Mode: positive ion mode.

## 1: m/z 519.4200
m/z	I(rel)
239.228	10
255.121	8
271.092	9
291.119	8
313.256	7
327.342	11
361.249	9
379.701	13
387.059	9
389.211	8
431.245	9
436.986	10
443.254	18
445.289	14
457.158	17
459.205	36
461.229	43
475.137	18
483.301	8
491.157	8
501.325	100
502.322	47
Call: Ion formula probably C31H55N2O4+. This scan alone may not settle the call. Retention 17.0 min.

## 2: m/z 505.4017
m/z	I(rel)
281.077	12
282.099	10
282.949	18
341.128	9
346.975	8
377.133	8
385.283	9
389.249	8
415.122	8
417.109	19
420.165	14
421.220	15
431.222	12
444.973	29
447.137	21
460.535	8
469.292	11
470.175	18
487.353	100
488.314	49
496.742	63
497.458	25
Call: Ion formula probably C30H53N2O4+. This scan alone may not settle the call. Some main peaks are unassigned, so the spectrum may be mixed. Retention 17.0 min.

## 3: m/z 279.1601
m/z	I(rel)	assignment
98.907	2
105.868	2
106.127	2
109.101	2
129.944	2
137.097	2
140.183	3
149.024	100	C8H5O3+ (C8H18O lost)
191.123	2
221.118	2
279.158	15	C16H23O4+ (precursor)
Call: Tentatively Dibutyl phthalate, CCCCOC(=O)c1ccccc1C(=O)OCCCC or a related isomer (C16H22O4, [M+H]+). Class: Benzene and substituted derivatives. (p = 0.51). Retention 17.0 min.
Candidates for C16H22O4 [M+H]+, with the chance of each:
Dibutyl phthalate, CCCCOC(=O)c1ccccc1C(=O)OCCCC, p=51%
Diisobutyl phthalate, CC(C)COC(=O)c1ccccc1C(=O)OCC(C)C, p=7%
MEHP, CCCCC(CC)COC(=O)c1ccccc1C(=O)O, p=5%
something else, p=37%

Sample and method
Acquired on: LTQ Velos ETD
Study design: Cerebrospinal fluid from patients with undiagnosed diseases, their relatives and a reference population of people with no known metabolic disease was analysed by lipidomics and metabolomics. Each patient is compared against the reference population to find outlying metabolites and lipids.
Method: LC-MS/MS lipidomics, positive mode
Run type: pooled QC
Project: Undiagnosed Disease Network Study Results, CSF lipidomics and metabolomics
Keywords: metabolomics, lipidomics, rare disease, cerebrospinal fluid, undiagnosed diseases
